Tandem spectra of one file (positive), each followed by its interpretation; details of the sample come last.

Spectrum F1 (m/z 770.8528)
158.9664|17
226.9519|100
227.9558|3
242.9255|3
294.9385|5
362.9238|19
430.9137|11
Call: Reads as salt cluster ion (C11H7O18F6Na10+). This scan alone may not settle the call. (p = 0.88). RT 0.4 min.

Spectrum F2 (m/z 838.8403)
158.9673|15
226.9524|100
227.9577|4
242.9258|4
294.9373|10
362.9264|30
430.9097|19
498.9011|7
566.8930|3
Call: Reads as salt cluster ion (C12H8O20F6Na11+). (p = 0.89). RT 0.4 min.

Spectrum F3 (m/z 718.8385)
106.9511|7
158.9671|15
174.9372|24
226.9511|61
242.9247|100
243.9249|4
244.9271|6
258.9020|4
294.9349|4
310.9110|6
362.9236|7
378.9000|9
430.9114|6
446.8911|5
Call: Reads as salt cluster ion (C10H10O20Na10K+). (p = 0.83). RT 0.4 min.

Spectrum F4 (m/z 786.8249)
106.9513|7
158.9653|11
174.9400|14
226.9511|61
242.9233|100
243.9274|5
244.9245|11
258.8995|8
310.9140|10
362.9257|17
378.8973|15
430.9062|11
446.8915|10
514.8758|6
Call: Reads as salt cluster ion (C11H7O18F6Na9K+). (p = 0.91). RT 0.5 min.

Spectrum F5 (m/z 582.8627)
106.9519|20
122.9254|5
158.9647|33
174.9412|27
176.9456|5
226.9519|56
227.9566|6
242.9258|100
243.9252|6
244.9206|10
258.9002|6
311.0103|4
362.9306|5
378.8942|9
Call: Likely inorganic or metal-containing ion. (p = 0.80). RT 0.5 min.

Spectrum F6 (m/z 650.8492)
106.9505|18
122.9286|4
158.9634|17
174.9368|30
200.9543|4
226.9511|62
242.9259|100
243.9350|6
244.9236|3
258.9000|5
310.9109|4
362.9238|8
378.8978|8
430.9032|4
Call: Likely inorganic or metal-containing ion. (p = 0.80). RT 0.5 min.

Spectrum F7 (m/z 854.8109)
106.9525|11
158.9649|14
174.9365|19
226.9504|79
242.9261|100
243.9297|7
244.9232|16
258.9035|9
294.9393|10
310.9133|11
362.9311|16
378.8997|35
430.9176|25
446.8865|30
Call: Reads as salt cluster ion (C12H8O20F6Na10K+). (p = 0.86). RT 0.5 min.

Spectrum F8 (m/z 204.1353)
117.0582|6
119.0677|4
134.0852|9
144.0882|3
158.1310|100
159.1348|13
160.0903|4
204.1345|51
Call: Best ion formula, uncertain: C8H18N3O3+. This scan alone may not settle the call. RT 0.9 min.

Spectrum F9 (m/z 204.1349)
99.0504|10
117.0579|7
125.0238|5
134.0770|13
158.1297|100 "C7H16N3O+ (CH2O2 lost)"
159.1348|14
173.1016|7
204.1345|84 "precursor"
Call: Best ion formula, uncertain: C8H18N3O3+. The call may need more than this one scan. (p = 0.61). RT 0.9 min.

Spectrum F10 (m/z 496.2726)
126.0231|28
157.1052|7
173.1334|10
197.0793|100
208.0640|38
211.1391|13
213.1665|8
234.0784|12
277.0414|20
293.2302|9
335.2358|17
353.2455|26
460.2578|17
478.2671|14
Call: Best ion formula, uncertain: C26H42NO6S+. This scan alone may not settle the call. RT 2.9 min.

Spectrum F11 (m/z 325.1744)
124.0759|5 "C7H10NO+"
126.0916|4 "C7H12NO+ (C9H13NO4 lost)"
136.0769|60 "C8H10NO+ (C8H15NO4 lost)"
137.0786|5
153.0706|3
161.0442|8 "C6H9O5+ (C10H16N2 lost)"
164.0720|100 "C9H10NO2+ (C7H15NO3 lost)"
165.0798|13 "C9H11NO2+•"
178.0684|4
182.0820|12 "C9H12NO3+ (C7H13NO2 lost)"
194.0611|3
221.0783|4
233.0308|5
251.0396|3
Call: Best ion formula, uncertain: C16H25N2O5+. The call may need more than this one scan. (p = 0.70). RT 3.0 min.

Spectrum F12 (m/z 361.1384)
185.1102|20
199.0965|18 "C10H15O4+ (C8H6N2O2 lost)"
199.1181|25
200.0972|34
213.1025|29 "C13H13N2O+ (C5H8O5 lost)"
227.1183|35 "C14H15N2O+ (C4H6O5 lost)"
228.0888|13 "C13H12N2O2+•"
241.0939|11 "C11H15NO5+•"
255.1164|52
273.1231|100 "C15H17N2O3+ (C3H4O3 lost)"
274.1232|21
283.1064|41 "C16H15N2O3+ (C2H6O3 lost)"
301.1191|45 "C16H17N2O4+ (C2H4O2 lost)"
302.1217|12
Call: Ion C18H21N2O6+, likely [M+H]+ of C18H20N2O6; structure open. (p = 0.84). RT 3.1 min.

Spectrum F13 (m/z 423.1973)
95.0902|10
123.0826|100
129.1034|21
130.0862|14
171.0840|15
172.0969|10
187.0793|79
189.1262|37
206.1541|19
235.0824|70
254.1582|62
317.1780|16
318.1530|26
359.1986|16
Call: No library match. No formula scored well. By mass alone: 129.1034 C6H13N2O+. RT 3.1 min.

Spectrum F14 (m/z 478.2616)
126.0226|100 "C2H8NO3S+"
145.1038|21 "C8H17S+"
147.1172|42 "C11H15+"
193.1246|39 "C9H21O2S+"
197.1323|82 "C15H17+"
198.1392|21 "C15H18+•"
208.0619|48 "C10H10NO4+"
209.1346|22 "C13H21S+"
223.1432|30
229.1564|19
317.2290|20
335.2352|35 "C24H31O+ (C2H9NO4S lost)"
353.2501|39
354.2268|34
Call: [M+H-2H2O]+ of C26H43NO7S; a weak lead is CC(CCC(=O)NCCS(=O)(=O)O)C1CCC2C3C(O)CC4CC(O)CCC4(C)C3CC(=O)C12C or something close to it. Class: Steroids and steroid derivatives. (p = 0.60). RT 3.2 min.

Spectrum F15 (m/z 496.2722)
126.0241|100
135.1187|16
145.1043|19 "C8H17S+"
187.1160|20 "C10H19OS+"
197.1356|57 "C12H21S+"
199.1511|16 "C12H23S+"
208.0658|71
209.1365|21 "C13H21S+"
211.1454|16
223.1507|16 "C14H23S+"
225.1319|17
335.2365|44 "C24H31O+ (C2H11NO5S lost)"
353.2451|21 "C24H33O2+ (C2H9NO4S lost)"
460.2562|20
Call: Composition C26H42NO6S+; not identified further. Class: Steroids and steroid derivatives. This scan alone may not settle the call. (p = 0.98). RT 3.2 min.

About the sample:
Source given for the study: animalia
Instrument: maXis
Preparation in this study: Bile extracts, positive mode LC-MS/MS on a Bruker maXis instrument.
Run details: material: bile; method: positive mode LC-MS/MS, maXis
Title: Bile Extracts from over 1600 animals Positive mode
Accession: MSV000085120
